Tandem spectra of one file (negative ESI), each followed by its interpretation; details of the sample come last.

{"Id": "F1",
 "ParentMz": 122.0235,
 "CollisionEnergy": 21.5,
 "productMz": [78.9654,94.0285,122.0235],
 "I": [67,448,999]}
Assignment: Reads as inorganic or metal-containing ion. A better scan would help confirm this. (p = 0.78). tR 18.4 min.

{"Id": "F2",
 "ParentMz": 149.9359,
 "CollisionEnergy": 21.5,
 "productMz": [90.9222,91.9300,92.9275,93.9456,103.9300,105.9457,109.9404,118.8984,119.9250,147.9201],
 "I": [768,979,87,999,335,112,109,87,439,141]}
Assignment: Reads as inorganic or metal-containing ion. (p = 0.80). tR 18.4 min.

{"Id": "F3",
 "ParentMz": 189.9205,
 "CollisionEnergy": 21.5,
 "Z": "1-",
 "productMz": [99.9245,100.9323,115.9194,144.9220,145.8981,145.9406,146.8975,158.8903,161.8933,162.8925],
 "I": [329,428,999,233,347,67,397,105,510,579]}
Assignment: Reads as inorganic or metal-containing ion. (p = 0.80). tR 18.4 min.

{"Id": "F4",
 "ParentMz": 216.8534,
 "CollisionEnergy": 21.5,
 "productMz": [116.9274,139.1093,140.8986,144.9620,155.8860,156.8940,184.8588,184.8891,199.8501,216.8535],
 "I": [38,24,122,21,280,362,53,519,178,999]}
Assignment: Reads as inorganic or metal-containing ion. (p = 0.80) The spectrum may be mixed. tR 18.4 min.

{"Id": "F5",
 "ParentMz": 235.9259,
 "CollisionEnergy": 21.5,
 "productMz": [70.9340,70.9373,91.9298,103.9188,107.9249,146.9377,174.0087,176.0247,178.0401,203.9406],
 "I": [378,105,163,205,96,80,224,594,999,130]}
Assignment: Reads as inorganic or metal-containing ion. A better scan would help confirm this. (p = 0.78). tR 18.4 min.

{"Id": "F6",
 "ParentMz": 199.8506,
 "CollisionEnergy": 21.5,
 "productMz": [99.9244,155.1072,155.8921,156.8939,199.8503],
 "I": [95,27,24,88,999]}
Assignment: Reads as inorganic or metal-containing ion. (p = 0.80). tR 18.4 min.

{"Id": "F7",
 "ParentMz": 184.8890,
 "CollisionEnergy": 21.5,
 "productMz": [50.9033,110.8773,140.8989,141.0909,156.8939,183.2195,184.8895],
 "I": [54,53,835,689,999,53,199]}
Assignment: Precursor loses CO to 156.8939, CO2 to 140.8989. The spectrum may be mixed. tR 18.4 min.

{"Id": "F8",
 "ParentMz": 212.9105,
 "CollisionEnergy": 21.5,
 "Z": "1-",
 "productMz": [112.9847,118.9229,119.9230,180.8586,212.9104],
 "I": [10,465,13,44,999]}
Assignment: Reads as inorganic or metal-containing ion. (p = 0.80). tR 18.4 min.

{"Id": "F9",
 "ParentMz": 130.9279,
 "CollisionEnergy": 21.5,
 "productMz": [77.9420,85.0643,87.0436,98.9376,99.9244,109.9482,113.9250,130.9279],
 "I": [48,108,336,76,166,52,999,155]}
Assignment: Reads as inorganic or metal-containing ion. (p = 0.80). tR 18.4 min.

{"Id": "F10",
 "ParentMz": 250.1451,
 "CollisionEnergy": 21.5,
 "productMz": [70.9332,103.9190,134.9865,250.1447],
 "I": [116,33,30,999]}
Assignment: Reads as inorganic or metal-containing ion. A better scan would help confirm this. (p = 0.78). tR 18.4 min.

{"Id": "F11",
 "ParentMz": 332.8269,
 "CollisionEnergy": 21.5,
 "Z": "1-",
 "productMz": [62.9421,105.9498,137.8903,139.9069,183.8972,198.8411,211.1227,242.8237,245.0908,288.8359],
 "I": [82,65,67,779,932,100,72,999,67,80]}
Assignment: Reads as inorganic or metal-containing ion. (p = 0.80). tR 18.4 min.

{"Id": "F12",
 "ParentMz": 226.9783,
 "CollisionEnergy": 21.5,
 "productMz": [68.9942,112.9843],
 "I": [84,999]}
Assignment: Reads as inorganic or metal-containing ion. A better scan would help confirm this. (p = 0.78). tR 18.4 min.

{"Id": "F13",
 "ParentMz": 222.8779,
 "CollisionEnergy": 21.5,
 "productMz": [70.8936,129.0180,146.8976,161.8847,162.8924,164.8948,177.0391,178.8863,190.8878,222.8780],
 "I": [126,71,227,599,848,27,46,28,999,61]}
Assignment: Reads as inorganic or metal-containing ion. (p = 0.80). tR 18.4 min.

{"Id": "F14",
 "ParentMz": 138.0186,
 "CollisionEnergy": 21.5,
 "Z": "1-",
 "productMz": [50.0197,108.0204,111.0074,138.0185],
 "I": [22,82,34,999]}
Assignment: Reads as inorganic or metal-containing ion. A better scan would help confirm this. (p = 0.78). tR 18.4 min.

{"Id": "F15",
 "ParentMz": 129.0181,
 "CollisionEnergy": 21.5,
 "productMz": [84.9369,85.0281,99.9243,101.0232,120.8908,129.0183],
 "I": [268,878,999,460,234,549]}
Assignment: Reads as inorganic or metal-containing ion. A better scan would help confirm this. (p = 0.78) The spectrum may be mixed. tR 18.4 min.

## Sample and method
Source: Solanum lycopersicum
Mass spectrometer: Thermo Q Exactive Plus Orbitrap
Preparation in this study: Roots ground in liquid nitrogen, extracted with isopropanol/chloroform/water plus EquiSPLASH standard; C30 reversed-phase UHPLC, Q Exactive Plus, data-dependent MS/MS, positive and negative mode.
This injection: treatment: hypoxia (48 h waterlogging); material: roots; strain: Moneymaker; extract: isopropanol/chloroform/methanol lipid extraction; method: C30 reversed phase, negative mode
Title: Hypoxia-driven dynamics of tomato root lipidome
